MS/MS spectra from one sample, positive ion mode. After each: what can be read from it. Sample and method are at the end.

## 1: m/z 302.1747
(56.050 4) (C3H6N+)
(74.061 12) (C3H8NO+)
(107.050 4) (C7H7O+)
(123.080 2)
(135.081 75) (C9H11O+)
(151.076 2)
(168.102 3) (C9H14NO2+)
(182.081 2)
(221.118 2)
(224.091 2)
(239.091 2)
(241.122 2)
(242.103 2)
(267.123 4)
(267.138 9) (C18H19O2+)
(270.097 3)
(270.133 2)
(274.107 2)
(284.258 2)
(285.097 2)
(285.133 3)
(302.175 100) (precursor)
Identity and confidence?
[M+H]+ of C18H23NO3; a weak lead is 4-[2-[4-(3-amino-2-hydroxypropoxy)phenyl]propan-2-yl]phenol, CC(C)(c1ccc(O)cc1)c1ccc(OCC(O)CN)cc1 or something close to it. Retention 4.4 min.
Candidates for C18H23NO3 [M+H]+, with the chance of each: 4-[2-[4-(3-amino-2-hydroxypropoxy)phenyl]propan-2-yl]phenol, CC(C)(c1ccc(O)cc1)c1ccc(OCC(O)CN)cc1: 0.42; none of these: 0.58

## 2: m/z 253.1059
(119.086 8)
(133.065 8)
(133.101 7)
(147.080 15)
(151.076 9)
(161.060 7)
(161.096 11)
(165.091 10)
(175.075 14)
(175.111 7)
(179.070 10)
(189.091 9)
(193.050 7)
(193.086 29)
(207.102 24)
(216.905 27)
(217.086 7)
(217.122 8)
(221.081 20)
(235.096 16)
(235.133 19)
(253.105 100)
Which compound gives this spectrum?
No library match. Formula: undetermined. Precursor loses H2O to 235.096, CH4O to 221.081, CH2O2 to 207.102, C2H4O2 to 193.086. Low-mass fragments fit 151.076 C9H11O2+, 147.080 C10H11O+, 133.101 C10H13+, 133.065 C9H9O+, 119.086 C9H11+. Retention 4.5 min.

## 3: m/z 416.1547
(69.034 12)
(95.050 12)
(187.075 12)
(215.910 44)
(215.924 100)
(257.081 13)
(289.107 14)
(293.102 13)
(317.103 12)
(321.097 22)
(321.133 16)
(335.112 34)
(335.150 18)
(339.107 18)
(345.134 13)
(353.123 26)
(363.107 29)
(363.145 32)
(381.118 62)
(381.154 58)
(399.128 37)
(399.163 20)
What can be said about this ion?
Ion C18H26NO10+, likely [M+NH4]+ of C18H22O10; structure open. Retention 4.4 min.

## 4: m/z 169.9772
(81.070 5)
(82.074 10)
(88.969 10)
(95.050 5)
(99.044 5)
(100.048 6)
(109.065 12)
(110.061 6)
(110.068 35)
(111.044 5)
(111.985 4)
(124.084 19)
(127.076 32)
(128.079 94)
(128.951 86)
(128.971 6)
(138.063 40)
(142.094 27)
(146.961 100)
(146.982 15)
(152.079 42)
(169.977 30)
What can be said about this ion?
Reads as inorganic or metal-containing ion. A better scan would help confirm this. Retention 4.5 min.

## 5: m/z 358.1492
(214.898 100)
(214.911 88)
(217.086 15) (C13H13O3+)
(263.092 18) (C14H15O5+)
(277.107 30) (C15H17O5+)
(281.102 21) (C14H17O6+)
(291.086 15) (C15H15O6+)
(295.117 34)
(298.129 19) (C14H20NO6+)
(305.102 19) (C16H17O6+)
(305.138 22)
(308.113 22) (C15H18NO6+)
(309.097 18) (C15H17O7+)
(312.145 15) (C15H22NO6+)
(323.112 64) (C16H19O7+)
(323.149 28)
(326.087 15)
(326.123 34) (C15H20NO7+)
(340.141 25) (C16H22NO7+)
(341.123 54) (C16H21O8+)
(341.160 26)
(358.146 40)
What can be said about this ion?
Ion formula C16H24NO8+; adduct and structure open. Retention 4.4 min.

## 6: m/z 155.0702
(67.055 7) (C5H7+)
(72.938 26)
(81.070 58) (C6H9+)
(83.050 10) (C5H7O+)
(85.029 5) (C4H5O2+)
(85.065 7) (C5H9O+)
(90.948 14)
(91.055 7) (C7H7+)
(93.070 8) (C7H9+)
(95.050 16) (C6H7O+)
(95.086 5)
(99.045 8) (C5H7O2+)
(109.065 64) (C7H9O+)
(111.044 68) (C6H7O2+)
(113.964 80)
(114.092 5)
(119.049 5) (C8H7O+)
(127.076 27) (C7H11O2+)
(129.055 14) (C6H9O3+)
(131.974 44)
(137.060 52) (C8H9O2+)
(155.070 100) (precursor)
Which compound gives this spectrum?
Ion formula C8H11O3+; adduct and structure open. Retention 4.5 min.

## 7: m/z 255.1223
(95.050 24) (C6H7O+)
(111.044 39) (C6H7O2+)
(121.101 21) (C9H13+)
(135.081 27) (C9H11O+)
(141.001 43)
(149.096 29) (C10H13O+)
(153.091 21) (C9H13O2+)
(158.027 51)
(163.076 22) (C10H11O2+)
(167.107 23) (C10H15O2+)
(177.091 53) (C11H13O2+)
(191.107 43) (C12H15O2+)
(195.066 20) (C10H11O4+)
(195.102 56) (C11H15O3+)
(205.086 23) (C12H13O3+)
(209.117 33) (C12H17O3+)
(214.090 31)
(214.914 100)
(219.101 39) (C13H15O3+)
(223.097 32) (C12H15O4+)
(237.112 61) (C13H17O4+)
(255.122 70) (precursor)
What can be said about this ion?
Ion C13H19O5+, likely [M+H]+ of C13H18O5; structure open. Retention 4.4 min.
Candidates for C13H18O5 [M+H]+, with the chance of each: CC(=O)C(CC(=O)O)C1=C(O)CC(C)(C)CC1=O: 0.15; CC1CCC2CC(=O)OC3OC4CCC1C23OO4: 0.04; 3,4-dimethyl-5-carboxyethyl-2-furanbutanoic acid, Cc1c(CCCC(=O)O)oc(CCC(=O)O)c1C: 0.04; none of these: 0.77

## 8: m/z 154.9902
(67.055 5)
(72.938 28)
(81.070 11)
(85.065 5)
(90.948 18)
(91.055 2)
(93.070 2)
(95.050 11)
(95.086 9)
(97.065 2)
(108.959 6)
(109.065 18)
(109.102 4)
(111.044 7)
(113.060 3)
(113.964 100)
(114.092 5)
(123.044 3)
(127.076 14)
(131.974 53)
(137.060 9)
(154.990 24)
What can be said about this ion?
Reads as iron adduct ion (FeC4H7N2O+). Retention 4.4 min.

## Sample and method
Source given for the study: environmental samples
Material: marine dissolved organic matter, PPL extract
Extract: PPL solid-phase extraction
Method: laboratory 8
Project: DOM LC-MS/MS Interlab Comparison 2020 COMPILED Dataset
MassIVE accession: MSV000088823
